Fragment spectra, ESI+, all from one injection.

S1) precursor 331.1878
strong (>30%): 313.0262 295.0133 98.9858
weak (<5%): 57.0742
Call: Ion formula probably C18H28NaO4+. This scan alone may not settle the call. Some main peaks are unassigned, so the spectrum may be mixed. RT = 1483 s

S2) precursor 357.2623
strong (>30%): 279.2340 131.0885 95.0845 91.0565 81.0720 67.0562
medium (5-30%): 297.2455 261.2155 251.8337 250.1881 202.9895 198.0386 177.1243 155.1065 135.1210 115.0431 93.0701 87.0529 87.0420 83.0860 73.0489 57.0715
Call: Ion C20H37O5+, likely [M+H]+ of C20H36O5; structure open. Some main peaks are unassigned, so the spectrum may be mixed. RT = 1480 s

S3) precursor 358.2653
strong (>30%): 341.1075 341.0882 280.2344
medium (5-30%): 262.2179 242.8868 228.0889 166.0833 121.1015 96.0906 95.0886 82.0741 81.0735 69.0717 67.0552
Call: Fragments with one fitting formula: 121.1015 C9H13+, 67.0552 C5H7+. RT = 1460 s

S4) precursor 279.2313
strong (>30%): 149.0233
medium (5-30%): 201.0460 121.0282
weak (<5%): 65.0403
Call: Ion formula probably C18H31O2+. This spectrum alone may not be enough to confirm it. Some main peaks are unassigned, so the spectrum may be mixed. RT = 1433 s

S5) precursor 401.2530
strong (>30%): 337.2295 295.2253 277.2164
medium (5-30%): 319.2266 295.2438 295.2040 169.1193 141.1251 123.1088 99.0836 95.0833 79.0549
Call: Ion formula probably C21H37O7+. This scan alone may not settle the call. RT = 1475 s.
Peaks: 79.0549 C6H7+; 277.2164 C18H29O2+; 295.2253 C18H31O3+; 319.2266 C20H31O3+

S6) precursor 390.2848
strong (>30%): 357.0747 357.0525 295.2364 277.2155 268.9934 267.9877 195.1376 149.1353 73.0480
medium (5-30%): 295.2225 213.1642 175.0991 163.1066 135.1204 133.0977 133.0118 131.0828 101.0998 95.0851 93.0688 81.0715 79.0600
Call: Ion formula probably C20H40NO6+. Some main peaks are unassigned, so the spectrum may be mixed. RT = 1484 s

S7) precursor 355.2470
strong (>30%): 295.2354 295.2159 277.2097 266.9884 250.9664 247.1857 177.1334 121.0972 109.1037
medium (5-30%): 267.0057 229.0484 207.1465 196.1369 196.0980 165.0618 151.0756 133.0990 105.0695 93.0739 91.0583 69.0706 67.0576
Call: Ion formula probably C20H35O5+. Some main peaks are unassigned, so the spectrum may be mixed. RT = 1423 s

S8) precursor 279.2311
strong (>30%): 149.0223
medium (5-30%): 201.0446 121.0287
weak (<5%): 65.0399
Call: The ion is C18H31O2+. May be an in-source fragment. Some main peaks are unassigned, so the spectrum may be mixed. RT = 1478 s

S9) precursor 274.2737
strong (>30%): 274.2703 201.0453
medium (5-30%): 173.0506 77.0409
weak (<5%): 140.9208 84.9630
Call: Ion formula probably C16H36NO2+. Some main peaks are unassigned, so the spectrum may be mixed. RT = 1481 s

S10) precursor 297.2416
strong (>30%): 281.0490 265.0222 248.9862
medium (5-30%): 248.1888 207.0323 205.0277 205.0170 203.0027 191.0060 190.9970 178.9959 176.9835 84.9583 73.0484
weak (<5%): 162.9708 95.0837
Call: Likely siloxane background ion. RT = 1478 s

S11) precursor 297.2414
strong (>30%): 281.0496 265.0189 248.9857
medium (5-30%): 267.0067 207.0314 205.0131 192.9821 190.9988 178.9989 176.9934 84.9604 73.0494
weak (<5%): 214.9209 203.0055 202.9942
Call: Likely siloxane background ion. RT = 1460 s

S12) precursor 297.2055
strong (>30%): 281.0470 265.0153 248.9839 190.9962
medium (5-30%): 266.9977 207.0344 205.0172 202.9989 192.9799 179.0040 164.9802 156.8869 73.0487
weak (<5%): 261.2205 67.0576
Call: Likely siloxane background ion. RT = 1462 s

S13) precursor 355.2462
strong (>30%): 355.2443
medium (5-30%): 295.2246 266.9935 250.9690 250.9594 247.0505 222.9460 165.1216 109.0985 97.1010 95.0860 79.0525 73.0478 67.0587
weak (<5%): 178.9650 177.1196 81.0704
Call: Fragments with one fitting formula: 97.1010 C7H13+, 95.0860 C7H11+, 81.0704 C6H9+. RT = 1489 s

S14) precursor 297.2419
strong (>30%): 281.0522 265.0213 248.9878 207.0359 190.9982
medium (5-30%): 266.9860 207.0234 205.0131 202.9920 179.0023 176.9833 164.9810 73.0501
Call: Likely siloxane background ion. RT = 1434 s

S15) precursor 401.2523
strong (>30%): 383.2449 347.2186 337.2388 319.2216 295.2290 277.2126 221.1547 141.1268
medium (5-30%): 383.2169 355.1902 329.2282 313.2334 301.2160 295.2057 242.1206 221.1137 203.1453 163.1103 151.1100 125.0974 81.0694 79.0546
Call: Ion formula probably C21H37O7+. RT = 1471 s

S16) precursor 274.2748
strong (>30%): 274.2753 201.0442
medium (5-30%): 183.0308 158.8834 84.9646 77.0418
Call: Ion formula probably C16H36NO2+. RT = 1483 s

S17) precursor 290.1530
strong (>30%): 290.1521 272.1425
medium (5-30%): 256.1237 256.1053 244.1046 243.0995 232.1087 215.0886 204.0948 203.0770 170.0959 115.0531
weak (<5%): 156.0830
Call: Precursor loses H2O to 272.1425. Candidate ion formulas, none certain: C20H20NO+ (score 0.91, explains 37%). Top candidate: [M+H]+ of C20H19NO. Under C20H20NO+: fragment formulas: 272.1425 C20H18N+, 170.0959 C12H12N+. RT = 1467 s

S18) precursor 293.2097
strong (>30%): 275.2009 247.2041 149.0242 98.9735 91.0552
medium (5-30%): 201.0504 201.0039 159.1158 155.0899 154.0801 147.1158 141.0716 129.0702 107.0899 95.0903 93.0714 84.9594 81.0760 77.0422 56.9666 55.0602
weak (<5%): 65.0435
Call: Ion C18H29O3+, likely [M+H]+ of C18H28O3; structure open. RT = 1444 s.
Peaks: 91.0552 C7H7+; 129.0702 C10H9+; 159.1158 C12H15+; 247.2041 C17H27O+; 275.2009 C18H27O2+

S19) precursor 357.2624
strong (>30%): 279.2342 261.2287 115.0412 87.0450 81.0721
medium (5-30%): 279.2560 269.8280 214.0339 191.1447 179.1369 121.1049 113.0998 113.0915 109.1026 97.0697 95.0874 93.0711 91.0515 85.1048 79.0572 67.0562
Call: Ion formula probably C20H37O5+. Some main peaks are unassigned, so the spectrum may be mixed. RT = 1478 s

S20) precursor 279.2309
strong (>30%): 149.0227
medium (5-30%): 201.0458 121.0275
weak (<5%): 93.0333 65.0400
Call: Ion formula probably C18H31O2+. This spectrum alone may not be enough to confirm it. Some main peaks are unassigned, so the spectrum may be mixed. RT = 1459 s

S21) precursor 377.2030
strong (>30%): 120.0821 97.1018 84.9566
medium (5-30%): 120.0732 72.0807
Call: Fragments with one fitting formula: 97.1018 C7H13+, 72.0807 C4H10N+. RT = 1463 s

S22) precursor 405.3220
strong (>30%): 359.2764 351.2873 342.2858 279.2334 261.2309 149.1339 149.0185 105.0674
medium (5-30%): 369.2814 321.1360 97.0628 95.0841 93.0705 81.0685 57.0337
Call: Fragments with one fitting formula: 93.0705 C7H9+, 57.0337 C3H5O+. RT = 1451 s

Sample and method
Source given for the study: vinegar
MS platform: Agilent 5977B,  TripleTOF5600
Material: commercial vinegar
Data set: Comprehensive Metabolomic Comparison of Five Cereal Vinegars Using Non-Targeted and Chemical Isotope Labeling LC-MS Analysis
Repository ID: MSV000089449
